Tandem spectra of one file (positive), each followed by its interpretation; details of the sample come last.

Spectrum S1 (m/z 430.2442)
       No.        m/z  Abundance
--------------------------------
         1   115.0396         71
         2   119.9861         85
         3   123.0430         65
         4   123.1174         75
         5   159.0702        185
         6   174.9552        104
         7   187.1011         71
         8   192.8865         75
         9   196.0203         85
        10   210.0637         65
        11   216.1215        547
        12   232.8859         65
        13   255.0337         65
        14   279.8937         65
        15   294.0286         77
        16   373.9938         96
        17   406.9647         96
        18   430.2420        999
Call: Formula: undetermined. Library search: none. Retention time: 4.4 min.

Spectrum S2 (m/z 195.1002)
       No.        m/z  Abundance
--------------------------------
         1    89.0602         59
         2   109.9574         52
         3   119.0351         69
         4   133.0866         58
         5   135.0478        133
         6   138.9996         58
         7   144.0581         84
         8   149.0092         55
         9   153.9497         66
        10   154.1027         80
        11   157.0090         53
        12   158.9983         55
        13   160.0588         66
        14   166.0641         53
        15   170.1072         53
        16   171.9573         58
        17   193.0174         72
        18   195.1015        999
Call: Ion formula probably C9H16NaO3+. This scan alone may not settle the call. Retention time: 4.5 min.

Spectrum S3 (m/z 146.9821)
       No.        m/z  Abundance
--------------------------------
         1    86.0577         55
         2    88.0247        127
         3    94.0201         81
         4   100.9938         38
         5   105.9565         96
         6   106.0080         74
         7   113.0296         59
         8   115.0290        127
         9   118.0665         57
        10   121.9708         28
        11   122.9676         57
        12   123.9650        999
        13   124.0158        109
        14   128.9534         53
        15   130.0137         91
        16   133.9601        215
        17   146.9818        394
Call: Reads as inorganic or metal-containing ion. This scan alone may not settle the call. Retention time: 5.1 min.

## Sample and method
Acquired on: maXis 4G
Study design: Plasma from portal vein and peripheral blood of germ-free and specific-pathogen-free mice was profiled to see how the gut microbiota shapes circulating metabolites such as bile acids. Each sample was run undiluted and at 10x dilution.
Run type: blank
Dataset: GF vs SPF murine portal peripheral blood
